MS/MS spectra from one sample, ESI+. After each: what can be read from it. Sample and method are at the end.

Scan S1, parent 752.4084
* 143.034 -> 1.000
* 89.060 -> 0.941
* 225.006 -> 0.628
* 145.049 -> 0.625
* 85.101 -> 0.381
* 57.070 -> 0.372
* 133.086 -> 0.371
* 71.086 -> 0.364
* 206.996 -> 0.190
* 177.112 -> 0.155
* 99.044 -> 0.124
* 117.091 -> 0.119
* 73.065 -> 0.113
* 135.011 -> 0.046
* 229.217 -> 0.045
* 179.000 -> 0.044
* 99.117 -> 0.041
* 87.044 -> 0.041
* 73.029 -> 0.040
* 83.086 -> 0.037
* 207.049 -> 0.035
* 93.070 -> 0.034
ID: Small ions: 145.049 C6H9O4+, 143.034 C6H7O4+, 117.091 C6H13O2+, 99.044 C5H7O2+, 89.060 C4H9O2+, 85.101 C6H13+, 73.065 C4H9O+, 71.086 C5H11+, 57.070 C4H9+. Formula: undetermined. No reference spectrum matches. It comes off at 348 s.

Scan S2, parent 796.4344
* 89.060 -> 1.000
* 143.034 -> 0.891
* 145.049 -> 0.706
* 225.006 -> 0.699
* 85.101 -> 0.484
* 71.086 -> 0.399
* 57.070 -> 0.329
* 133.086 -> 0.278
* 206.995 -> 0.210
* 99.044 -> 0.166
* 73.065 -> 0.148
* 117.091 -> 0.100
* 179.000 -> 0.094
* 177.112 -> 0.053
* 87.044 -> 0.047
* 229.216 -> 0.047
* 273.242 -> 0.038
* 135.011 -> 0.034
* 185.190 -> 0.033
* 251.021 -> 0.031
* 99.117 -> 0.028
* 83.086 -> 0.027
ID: Small ions: 143.034 C6H7O4+, 117.091 C6H13O2+, 99.044 C5H7O2+, 89.060 C4H9O2+, 85.101 C6H13+, 73.065 C4H9O+, 71.086 C5H11+, 57.070 C4H9+. Formula: undetermined. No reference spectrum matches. It comes off at 348 s.

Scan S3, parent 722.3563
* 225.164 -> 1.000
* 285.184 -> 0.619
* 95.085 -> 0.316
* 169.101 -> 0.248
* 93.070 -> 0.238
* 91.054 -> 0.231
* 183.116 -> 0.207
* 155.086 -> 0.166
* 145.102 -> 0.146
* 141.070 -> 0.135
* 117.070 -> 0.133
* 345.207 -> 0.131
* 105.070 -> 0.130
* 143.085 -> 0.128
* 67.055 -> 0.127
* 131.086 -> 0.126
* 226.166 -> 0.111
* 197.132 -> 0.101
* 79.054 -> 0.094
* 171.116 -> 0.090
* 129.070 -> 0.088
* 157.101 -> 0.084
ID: Small ions: 169.101 C13H13+, 157.101 C12H13+, 155.086 C12H11+, 145.102 C11H13+, 143.085 C11H11+, 141.070 C11H9+, 131.086 C10H11+, 129.070 C10H9+, 117.070 C9H9+, 105.070 C8H9+, 95.085 C7H11+, 93.070 C7H9+, 91.054 C7H7+, 79.054 C6H7+, 67.055 C5H7+. Tentative formulas, best first: C33H56NO16+ (score 0.22, explains 93%). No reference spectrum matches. It comes off at 349 s.

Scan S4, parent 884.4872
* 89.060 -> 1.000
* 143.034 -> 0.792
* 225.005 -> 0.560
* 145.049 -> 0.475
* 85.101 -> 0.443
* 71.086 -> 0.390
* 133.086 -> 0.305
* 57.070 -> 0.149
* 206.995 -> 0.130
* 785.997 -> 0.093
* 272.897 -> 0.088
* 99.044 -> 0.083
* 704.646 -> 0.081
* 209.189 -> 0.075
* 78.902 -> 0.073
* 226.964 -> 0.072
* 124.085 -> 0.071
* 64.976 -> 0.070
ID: Small ions: 143.034 C6H7O4+, 99.044 C5H7O2+, 89.060 C4H9O2+, 85.101 C6H13+, 71.086 C5H11+, 57.070 C4H9+. Formula: undetermined. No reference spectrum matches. It comes off at 350 s.

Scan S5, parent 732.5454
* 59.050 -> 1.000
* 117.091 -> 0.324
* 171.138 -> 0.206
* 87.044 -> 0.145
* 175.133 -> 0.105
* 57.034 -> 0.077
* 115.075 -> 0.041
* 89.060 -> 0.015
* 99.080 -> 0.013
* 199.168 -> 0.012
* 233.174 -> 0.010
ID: Likely PPG (12), CC(O)COC(C)COC(C)COC(C)COC(C)COC(C)COC(C)COC(C)COC(C)COC(C)COC(C)COC(C)CO (C36H74O13, [M+NH4]+). Class: Organooxygen compounds. It comes off at 350 s.
Structure candidates for C36H74O13 [M+NH4]+, most likely first: PPG (12), CC(O)COC(C)COC(C)COC(C)COC(C)COC(C)COC(C)COC(C)COC(C)COC(C)COC(C)COC(C)CO, p=86%; something else, p=14%
Assigned peaks: 175.133: C9H19O3+; 171.138: C10H19O2+; 117.091: C6H13O2+; 115.075: C6H11O2+; 87.044: C4H7O2+; 59.050: C3H7O+; 57.034: C3H5O+

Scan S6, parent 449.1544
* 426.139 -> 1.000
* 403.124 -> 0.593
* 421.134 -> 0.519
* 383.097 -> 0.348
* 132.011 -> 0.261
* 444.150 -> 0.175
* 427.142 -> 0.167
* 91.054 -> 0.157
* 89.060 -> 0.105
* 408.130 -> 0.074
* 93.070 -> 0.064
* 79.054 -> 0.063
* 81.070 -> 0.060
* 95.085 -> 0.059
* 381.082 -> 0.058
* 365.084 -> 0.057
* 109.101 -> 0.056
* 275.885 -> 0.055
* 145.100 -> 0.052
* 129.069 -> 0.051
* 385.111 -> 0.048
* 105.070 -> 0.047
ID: Small ions: 145.100 C11H13+, 129.069 C10H9+, 109.101 C8H13+, 95.085 C7H11+, 93.070 C7H9+, 91.054 C7H7+, 89.060 C4H9O2+, 81.070 C6H9+, 79.054 C6H7+. Formula: undetermined. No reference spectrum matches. It comes off at 351 s.

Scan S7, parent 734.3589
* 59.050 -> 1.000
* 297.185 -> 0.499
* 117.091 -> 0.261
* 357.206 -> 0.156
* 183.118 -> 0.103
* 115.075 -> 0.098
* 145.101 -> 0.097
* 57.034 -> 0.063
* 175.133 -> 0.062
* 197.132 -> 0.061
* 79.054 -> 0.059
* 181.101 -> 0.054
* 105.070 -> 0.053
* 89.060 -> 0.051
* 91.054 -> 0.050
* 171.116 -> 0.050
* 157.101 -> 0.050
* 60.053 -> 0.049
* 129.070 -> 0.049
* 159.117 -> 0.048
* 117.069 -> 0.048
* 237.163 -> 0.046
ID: Best ion formula, uncertain: C34H56NO16+. It comes off at 353 s.
Assigned peaks: 357.206: C22H29O4+; 297.185: C20H25O2+; 237.163: C18H21+; 197.132: C15H17+; 183.118: C14H15+; 181.101: C14H13+; 175.133: C9H19O3+; 171.116: C13H15+; 159.117: C12H15+; 157.101: C12H13+; 145.101: C11H13+; 129.070: C10H9+; 117.091: C6H13O2+; 117.069: C9H9+; 115.075: C6H11O2+; 105.070: C8H9+; 91.054: C7H7+; 89.060: C4H9O2+; 79.054: C6H7+; 59.050: C3H7O+; 57.034: C3H5O+

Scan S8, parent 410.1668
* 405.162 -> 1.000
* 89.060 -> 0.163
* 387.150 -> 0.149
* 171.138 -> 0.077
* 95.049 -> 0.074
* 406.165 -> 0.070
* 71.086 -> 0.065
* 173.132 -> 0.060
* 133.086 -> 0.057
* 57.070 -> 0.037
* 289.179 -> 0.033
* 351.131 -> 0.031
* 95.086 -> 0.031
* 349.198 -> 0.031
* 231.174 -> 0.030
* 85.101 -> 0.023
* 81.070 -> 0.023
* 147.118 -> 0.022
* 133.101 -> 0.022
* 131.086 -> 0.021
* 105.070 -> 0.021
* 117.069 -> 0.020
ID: Small ions: 173.132 C13H17+, 171.138 C10H19O2+, 95.049 C6H7O+, 89.060 C4H9O2+, 71.086 C5H11+. Formula: undetermined. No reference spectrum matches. It comes off at 354 s.

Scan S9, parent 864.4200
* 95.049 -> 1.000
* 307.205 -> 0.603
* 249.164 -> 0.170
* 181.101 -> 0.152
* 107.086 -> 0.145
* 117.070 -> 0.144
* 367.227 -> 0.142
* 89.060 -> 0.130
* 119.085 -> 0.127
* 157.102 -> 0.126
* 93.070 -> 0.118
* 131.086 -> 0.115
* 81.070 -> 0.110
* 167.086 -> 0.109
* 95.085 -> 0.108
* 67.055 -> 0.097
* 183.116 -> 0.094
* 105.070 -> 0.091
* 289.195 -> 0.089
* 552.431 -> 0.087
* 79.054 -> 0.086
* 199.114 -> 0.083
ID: Small ions: 157.102 C12H13+, 131.086 C10H11+, 119.085 C9H11+, 117.070 C9H9+, 107.086 C8H11+, 105.070 C8H9+, 95.085 C7H11+, 95.049 C6H7O+, 93.070 C7H9+, 89.060 C4H9O2+, 81.070 C6H9+, 79.054 C6H7+, 67.055 C5H7+. Formula: undetermined. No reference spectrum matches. It comes off at 354 s.

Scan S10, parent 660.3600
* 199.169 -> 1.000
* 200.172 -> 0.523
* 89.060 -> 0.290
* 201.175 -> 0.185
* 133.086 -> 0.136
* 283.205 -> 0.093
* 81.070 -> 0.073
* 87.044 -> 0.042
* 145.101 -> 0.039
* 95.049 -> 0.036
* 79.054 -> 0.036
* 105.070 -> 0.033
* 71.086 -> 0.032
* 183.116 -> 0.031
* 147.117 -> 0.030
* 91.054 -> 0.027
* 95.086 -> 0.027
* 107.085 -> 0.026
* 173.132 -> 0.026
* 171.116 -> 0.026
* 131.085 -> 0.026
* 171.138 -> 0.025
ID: Small ions: 89.060 C4H9O2+, 81.070 C6H9+. Formula: undetermined. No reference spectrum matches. It comes off at 358 s.

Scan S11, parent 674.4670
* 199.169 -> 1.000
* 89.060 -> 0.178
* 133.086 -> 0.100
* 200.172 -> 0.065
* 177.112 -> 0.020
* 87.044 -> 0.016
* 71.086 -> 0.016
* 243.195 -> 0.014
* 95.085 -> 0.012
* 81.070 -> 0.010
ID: Likely CCCCCCCCCC(=O)OCCOCCOCCOCCOCCOCCOCCOCCOCCOCCOCCO (C32H64O13, [M+NH4]+). Class: Fatty Acyls. It comes off at 358 s.
Structure candidates for C32H64O13 [M+NH4]+, most likely first: CCCCCCCCCC(=O)OCCOCCOCCOCCOCCOCCOCCOCCOCCOCCOCCO, p=75%; something else, p=25%
Assigned peaks: 199.169: C12H23O2+ (*CCOC(=O)CCCCCCCCC); 89.060: C4H9O2+ (*CCOCCO)

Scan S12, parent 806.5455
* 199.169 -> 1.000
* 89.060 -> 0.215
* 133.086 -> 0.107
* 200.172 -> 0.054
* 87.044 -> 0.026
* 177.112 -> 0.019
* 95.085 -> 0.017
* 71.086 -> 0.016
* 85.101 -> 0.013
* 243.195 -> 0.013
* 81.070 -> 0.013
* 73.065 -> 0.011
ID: Likely CCCCCCCCCC(=O)OCCOCCOCCOCCOCCOCCOCCOCCOCCOCCOCCOCCOCCOCCO (C38H76O16, [M+NH4]+). Class: Fatty Acyls. It comes off at 358 s.
Structure candidates for C38H76O16 [M+NH4]+, most likely first: CCCCCCCCCC(=O)OCCOCCOCCOCCOCCOCCOCCOCCOCCOCCOCCOCCOCCOCCO, p=73%; something else, p=27%
Assigned peaks: 199.169: C12H23O2+ (*CCOC(=O)CCCCCCCCC); 89.060: C4H9O2+ (*CCOCCO)

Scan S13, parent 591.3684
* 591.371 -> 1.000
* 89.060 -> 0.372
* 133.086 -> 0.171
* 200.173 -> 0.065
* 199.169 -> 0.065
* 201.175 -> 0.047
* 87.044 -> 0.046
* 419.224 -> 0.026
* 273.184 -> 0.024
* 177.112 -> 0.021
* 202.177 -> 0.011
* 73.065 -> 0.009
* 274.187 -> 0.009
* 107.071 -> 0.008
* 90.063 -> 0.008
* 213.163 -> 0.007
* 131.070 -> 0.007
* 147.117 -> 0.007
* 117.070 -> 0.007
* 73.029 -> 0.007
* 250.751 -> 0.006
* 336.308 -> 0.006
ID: Small ions: 89.060 C4H9O2+, 87.044 C4H7O2+. Formula: undetermined. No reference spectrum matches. It comes off at 358 s.

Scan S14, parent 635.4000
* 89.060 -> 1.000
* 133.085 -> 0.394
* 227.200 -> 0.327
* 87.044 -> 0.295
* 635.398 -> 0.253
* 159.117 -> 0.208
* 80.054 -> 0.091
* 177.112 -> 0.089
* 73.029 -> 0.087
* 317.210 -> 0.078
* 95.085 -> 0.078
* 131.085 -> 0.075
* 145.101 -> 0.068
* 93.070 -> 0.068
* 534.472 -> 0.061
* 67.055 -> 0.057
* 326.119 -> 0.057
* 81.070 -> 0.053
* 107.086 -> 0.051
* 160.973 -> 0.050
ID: Tentative formulas, best first: C32H59O12+ (score 0.76, explains 82%); C33H55N4O8+ (score 0.17, explains 85%). If right, neutral C32H58O12, [M+H]+. Under C32H59O12+: main product ions: 317.210 C20H29O3+, 227.200 C14H27O2+, 177.112 C8H17O4+, 159.117 C12H15+, 145.101 C11H13+, 131.085 C10H11+, 107.086 C8H11+, 95.085 C7H11+, 93.070 C7H9+, 89.060 C4H9O2+, 87.044 C4H7O2+, 81.070 C6H9+, 73.029 C3H5O2+, 67.055 C5H7+. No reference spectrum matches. It comes off at 361 s.

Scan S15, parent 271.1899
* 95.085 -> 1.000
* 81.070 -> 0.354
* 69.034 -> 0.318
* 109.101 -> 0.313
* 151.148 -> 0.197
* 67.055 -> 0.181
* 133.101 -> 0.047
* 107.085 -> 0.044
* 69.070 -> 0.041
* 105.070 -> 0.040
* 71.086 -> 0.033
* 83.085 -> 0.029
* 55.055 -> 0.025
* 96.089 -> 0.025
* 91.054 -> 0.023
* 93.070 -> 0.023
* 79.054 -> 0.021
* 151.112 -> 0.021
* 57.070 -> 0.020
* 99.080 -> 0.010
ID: Likely formula C15H26O4 ([M+H]+, ion C15H27O4+). It comes off at 361 s.
Assigned peaks: 151.148: C11H19+; 109.101: C8H13+; 107.085: C8H11+; 105.070: C8H9+; 95.085: C7H11+; 81.070: C6H9+; 69.070: C5H9+; 69.034: C4H5O+; 67.055: C5H7+

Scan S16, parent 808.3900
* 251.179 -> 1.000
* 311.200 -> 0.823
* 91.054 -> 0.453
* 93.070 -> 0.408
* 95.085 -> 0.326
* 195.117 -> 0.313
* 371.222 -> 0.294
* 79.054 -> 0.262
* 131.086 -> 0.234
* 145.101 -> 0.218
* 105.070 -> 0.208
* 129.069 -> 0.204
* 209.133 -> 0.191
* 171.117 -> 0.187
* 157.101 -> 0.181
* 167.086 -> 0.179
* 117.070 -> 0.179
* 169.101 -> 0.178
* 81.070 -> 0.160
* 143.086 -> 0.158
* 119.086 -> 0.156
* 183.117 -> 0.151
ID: Small ions: 171.117 C13H15+, 169.101 C13H13+, 157.101 C12H13+, 145.101 C11H13+, 143.086 C11H11+, 131.086 C10H11+, 129.069 C10H9+, 119.086 C9H11+, 117.070 C9H9+, 105.070 C8H9+, 95.085 C7H11+, 93.070 C7H9+, 91.054 C7H7+, 81.070 C6H9+, 79.054 C6H7+. Formula: undetermined. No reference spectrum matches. It comes off at 362 s.

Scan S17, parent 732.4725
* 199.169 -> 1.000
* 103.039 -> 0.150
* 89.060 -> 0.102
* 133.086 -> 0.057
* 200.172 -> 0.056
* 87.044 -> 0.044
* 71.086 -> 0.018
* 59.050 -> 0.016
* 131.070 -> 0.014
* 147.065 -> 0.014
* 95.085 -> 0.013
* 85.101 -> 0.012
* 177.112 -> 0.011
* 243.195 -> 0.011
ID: Tentatively CCCCCCCCCC(=O)OCCOCCOCCOCCOCCOCCOCCOCCOCCOCCOCCOCC(=O)O (C34H66O15, [M+NH4]+). Class: Carboxylic acids and derivatives. It comes off at 362 s.
Structure candidates for C34H66O15 [M+NH4]+, most likely first: CCCCCCCCCC(=O)OCCOCCOCCOCCOCCOCCOCCOCCOCCOCCOCCOCC(=O)O, p=56%; CCCCCCCCCC(=O)OCCOC(=O)COCCOCCOCCOCCOCCOCCOCCOCCOCCOCCO (in silico), p=5%; something else, p=39%
Assigned peaks: 199.169: C12H23O2+; 103.039: C4H7O3+; 89.060: C4H9O2+; 87.044: C4H7O2+

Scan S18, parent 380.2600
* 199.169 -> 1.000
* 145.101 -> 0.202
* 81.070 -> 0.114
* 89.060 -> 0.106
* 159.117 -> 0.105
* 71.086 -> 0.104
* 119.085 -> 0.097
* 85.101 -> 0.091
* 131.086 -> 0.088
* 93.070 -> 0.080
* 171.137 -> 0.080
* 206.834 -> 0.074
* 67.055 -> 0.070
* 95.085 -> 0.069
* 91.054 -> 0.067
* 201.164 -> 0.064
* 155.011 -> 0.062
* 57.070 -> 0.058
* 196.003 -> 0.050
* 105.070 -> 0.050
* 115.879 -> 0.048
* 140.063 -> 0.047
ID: Small ions: 159.117 C12H15+, 145.101 C11H13+, 131.086 C10H11+, 119.085 C9H11+, 95.085 C7H11+, 93.070 C7H9+, 91.054 C7H7+, 89.060 C4H9O2+, 85.101 C6H13+, 81.070 C6H9+, 71.086 C5H11+, 67.055 C5H7+, 57.070 C4H9+. Formula: undetermined. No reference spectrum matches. It comes off at 363 s.

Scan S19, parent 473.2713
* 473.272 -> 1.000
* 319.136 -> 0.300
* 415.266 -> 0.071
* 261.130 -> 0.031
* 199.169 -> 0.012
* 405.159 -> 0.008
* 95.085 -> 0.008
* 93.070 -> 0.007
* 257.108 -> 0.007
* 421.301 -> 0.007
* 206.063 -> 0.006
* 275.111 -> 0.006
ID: Tentatively CCCCCCCCCC(=O)OCCOCCOCCOCCOCCOCC(=O)O (C22H42O9, [M+Na]+). It comes off at 363 s.
Structure candidates for C22H42O9 [M+Na]+, most likely first: CCCCCCCCCC(=O)OCCOCCOCCOCCOCCOCC(=O)O, p=56%; something else, p=44%
Assigned peaks: 473.272: precursor; 415.266: C20H40NaO7+ (C2H2O2 lost); 319.136: C12H24NaO8+; 261.130: C10H22NaO6+

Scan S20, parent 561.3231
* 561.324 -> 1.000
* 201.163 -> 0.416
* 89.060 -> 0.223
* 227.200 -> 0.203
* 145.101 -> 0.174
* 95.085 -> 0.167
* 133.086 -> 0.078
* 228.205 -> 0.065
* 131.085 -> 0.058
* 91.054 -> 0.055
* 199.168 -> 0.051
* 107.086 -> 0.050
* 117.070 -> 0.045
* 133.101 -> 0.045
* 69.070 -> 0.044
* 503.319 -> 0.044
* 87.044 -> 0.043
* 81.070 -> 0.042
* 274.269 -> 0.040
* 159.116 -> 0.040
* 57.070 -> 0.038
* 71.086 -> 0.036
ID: Small ions: 159.116 C12H15+, 145.101 C11H13+, 131.085 C10H11+, 117.070 C9H9+, 107.086 C8H11+, 95.085 C7H11+, 91.054 C7H7+, 89.060 C4H9O2+, 87.044 C4H7O2+, 81.070 C6H9+, 71.086 C5H11+, 69.070 C5H9+, 57.070 C4H9+. Formula: undetermined. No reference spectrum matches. It comes off at 363 s.

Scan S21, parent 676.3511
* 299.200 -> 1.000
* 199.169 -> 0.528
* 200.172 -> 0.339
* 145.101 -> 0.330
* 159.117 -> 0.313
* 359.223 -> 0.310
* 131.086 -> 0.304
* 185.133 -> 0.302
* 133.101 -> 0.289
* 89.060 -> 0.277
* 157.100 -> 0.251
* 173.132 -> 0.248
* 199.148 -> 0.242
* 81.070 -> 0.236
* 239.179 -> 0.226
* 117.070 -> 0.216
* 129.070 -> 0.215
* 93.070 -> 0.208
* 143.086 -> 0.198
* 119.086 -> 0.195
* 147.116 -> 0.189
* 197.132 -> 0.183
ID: Small ions: 173.132 C13H17+, 159.117 C12H15+, 157.100 C12H13+, 147.116 C11H15+, 145.101 C11H13+, 143.086 C11H11+, 131.086 C10H11+, 129.070 C10H9+, 119.086 C9H11+, 117.070 C9H9+, 93.070 C7H9+, 89.060 C4H9O2+, 81.070 C6H9+. Formula: undetermined. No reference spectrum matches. It comes off at 364 s.

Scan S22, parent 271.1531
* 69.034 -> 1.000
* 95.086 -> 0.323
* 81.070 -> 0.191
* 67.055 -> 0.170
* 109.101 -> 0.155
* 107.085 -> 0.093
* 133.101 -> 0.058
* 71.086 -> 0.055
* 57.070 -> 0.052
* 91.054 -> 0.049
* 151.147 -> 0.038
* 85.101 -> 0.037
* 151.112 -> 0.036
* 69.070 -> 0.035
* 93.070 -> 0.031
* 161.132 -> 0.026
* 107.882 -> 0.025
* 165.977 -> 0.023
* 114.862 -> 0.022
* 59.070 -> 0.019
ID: Best ion formula, uncertain: C14H23O5+. It comes off at 365 s.
Structure candidates for C14H22O5 [M+H]+, most likely first: Cc1c(O)cc(CC(O)C(C)C(O)C(C)C)oc1=O, p=13%; something else, p=87%
Assigned peaks: 109.101: C8H13+; 107.085: C8H11+; 95.086: C7H11+; 91.054: C7H7+; 81.070: C6H9+; 71.086: C5H11+; 69.034: C4H5O+; 67.055: C5H7+; 57.070: C4H9+

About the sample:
Organism: Homo sapiens
Instrument: Q Exactive
This injection: material: stool; method: C18 reverse phase, positive mode, Q Exactive; extract: ethanol-water (9:1); treatment: baseline (normal sleep); time: visit 2
Dataset: ONR Primary - Stool
